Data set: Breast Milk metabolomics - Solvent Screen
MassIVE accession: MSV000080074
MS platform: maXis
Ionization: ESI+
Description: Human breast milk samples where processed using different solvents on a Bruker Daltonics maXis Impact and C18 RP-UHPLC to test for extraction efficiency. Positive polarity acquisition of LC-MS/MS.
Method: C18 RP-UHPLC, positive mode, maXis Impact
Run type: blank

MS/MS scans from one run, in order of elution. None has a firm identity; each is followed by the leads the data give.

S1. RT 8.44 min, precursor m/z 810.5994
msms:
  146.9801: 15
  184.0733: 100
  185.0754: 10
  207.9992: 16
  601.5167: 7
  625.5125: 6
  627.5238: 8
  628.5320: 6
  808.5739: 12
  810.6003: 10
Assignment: Ion C46H85NO8P+, likely [M+H]+ of C46H84NO8P; structure open. (p = 0.92).
Fragment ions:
  184.0733 C5H15NO4P+
  207.9992 C5H7NO6P+
  601.5167 C39H69O4+
  628.5320 C40H70NO4+
  810.6003 C46H85NO8P+ precursor

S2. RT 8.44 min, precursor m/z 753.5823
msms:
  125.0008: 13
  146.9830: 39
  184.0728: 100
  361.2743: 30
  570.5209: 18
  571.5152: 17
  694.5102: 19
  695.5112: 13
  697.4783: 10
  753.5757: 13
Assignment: Losses from the precursor: C3H9N to 694.5102.

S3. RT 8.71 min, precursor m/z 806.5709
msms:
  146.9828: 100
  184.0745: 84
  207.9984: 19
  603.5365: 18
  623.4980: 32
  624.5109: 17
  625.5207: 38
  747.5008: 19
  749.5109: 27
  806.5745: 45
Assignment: Ion C46H81NO8P+, likely [M+H]+ of C46H80NO8P; structure open. Class: Glycerophospholipids. (p = 0.87).
Fragment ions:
  146.9828 C4H4O4P+
  207.9984 C5H7NO6P+
  603.5365 C39H71O4+
  747.5008 C43H72O8P+
  749.5109 C43H74O8P+
  806.5745 C46H81NO8P+ precursor

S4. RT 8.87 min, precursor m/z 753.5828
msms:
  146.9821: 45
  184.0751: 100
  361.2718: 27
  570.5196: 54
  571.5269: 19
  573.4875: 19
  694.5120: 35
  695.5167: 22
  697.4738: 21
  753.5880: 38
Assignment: Losses from the precursor: C3H9N to 694.5120.

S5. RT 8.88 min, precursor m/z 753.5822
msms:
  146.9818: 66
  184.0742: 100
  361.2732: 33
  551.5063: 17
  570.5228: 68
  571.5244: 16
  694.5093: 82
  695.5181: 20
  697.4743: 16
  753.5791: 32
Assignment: Losses from the precursor: C3H9N to 694.5093.

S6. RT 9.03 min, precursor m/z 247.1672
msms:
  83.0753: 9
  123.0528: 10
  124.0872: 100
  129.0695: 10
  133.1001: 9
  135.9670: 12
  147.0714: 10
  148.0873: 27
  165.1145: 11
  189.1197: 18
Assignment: Ion formula probably C12H19N6+. This scan alone may not settle the call. (p = 0.84).
Fragment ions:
  124.0872 C6H10N3+
  148.0873 C8H10N3+
  165.1145 C8H13N4+

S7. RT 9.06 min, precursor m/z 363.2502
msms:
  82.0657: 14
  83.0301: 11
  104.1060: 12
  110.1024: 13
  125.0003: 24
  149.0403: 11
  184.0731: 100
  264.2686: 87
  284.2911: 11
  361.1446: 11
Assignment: No annotation.

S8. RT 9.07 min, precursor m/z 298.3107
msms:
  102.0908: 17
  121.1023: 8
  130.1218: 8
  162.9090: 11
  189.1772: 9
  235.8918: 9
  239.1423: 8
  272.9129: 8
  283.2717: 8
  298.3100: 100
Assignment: Ion formula probably C19H40NO+.

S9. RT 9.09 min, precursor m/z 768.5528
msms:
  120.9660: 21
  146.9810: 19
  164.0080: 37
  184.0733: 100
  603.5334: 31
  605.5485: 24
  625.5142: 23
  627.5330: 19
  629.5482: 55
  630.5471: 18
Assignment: Ion formula probably C43H79NO8P+. (p = 0.58).
Fragment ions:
  184.0733 C5H15NO4P+
  603.5334 C39H71O4+
  605.5485 C39H73O4+
  627.5330 C41H71O4+
  629.5482 C41H73O4+
  630.5471 C40H72NO4+

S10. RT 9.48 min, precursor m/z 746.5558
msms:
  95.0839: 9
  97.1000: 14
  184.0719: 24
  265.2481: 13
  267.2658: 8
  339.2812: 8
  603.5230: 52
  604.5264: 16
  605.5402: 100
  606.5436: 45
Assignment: Losses from the precursor: C2H8NO4P to 605.5402.

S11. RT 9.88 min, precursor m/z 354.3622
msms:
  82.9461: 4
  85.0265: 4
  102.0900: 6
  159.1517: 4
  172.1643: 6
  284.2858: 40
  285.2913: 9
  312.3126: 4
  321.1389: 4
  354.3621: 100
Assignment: Unassigned.

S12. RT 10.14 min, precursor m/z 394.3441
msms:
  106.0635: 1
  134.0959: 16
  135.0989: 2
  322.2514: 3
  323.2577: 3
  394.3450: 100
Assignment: Likely DODPA, CC(C)(C)CC(C)(C)c1ccc(Nc2ccc(C(C)(C)CC(C)(C)C)cc2)cc1 (C28H43N, [M+H]+). Class: Benzene and substituted derivatives. (p = 0.71).
Candidates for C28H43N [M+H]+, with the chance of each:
  DODPA, CC(C)(C)CC(C)(C)c1ccc(Nc2ccc(C(C)(C)CC(C)(C)C)cc2)cc1 0.71
  CCCCCC(C)(C)c1ccc(Nc2ccc(C(C)(C)CCCCC)cc2)cc1 0.12
  CCC(C)(C)C(C)(C)c1ccc(Nc2ccc(C(C)(C)C(C)(C)CC)cc2)cc1 0.04
  none of these 0.13
Fragment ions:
  134.0959 C9H12N+
  322.2514 C23H32N+
  394.3450 C28H44N+ precursor

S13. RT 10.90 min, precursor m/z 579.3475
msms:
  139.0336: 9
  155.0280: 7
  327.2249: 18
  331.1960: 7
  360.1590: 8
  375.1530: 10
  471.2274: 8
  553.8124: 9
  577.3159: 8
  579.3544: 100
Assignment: Not annotated.

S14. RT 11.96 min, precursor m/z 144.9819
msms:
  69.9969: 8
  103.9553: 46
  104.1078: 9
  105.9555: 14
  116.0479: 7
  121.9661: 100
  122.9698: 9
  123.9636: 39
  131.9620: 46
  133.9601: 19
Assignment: Reads as inorganic or metal-containing ion. (p = 0.80)

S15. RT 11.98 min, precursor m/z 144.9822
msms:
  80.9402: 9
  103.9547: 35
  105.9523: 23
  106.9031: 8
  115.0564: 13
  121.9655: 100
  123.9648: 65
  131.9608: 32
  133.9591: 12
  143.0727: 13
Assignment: Reads as inorganic or metal-containing ion. (p = 0.80)

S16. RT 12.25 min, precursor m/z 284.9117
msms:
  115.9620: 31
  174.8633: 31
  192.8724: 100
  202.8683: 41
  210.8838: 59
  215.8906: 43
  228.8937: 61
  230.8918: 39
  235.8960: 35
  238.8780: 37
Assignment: Reads as inorganic or metal-containing ion. This scan alone may not settle the call. (p = 0.78)

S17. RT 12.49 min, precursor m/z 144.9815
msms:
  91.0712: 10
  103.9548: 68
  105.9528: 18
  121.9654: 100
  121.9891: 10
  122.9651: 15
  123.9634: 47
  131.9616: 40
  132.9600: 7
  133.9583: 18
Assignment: Reads as inorganic or metal-containing ion. (p = 0.80)

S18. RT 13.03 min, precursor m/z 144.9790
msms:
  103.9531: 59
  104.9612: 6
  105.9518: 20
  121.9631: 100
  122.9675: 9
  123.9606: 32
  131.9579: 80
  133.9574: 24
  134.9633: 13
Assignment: Reads as inorganic or metal-containing ion. (p = 0.80)

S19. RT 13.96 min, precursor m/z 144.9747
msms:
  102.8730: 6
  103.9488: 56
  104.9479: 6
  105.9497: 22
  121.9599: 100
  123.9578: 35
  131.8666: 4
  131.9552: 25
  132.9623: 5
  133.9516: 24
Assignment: Reads as inorganic or metal-containing ion. (p = 0.80)

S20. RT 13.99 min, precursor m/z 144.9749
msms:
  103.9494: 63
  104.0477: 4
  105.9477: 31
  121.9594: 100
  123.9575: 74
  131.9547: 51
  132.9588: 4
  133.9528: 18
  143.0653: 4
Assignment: Reads as inorganic or metal-containing ion. (p = 0.80)
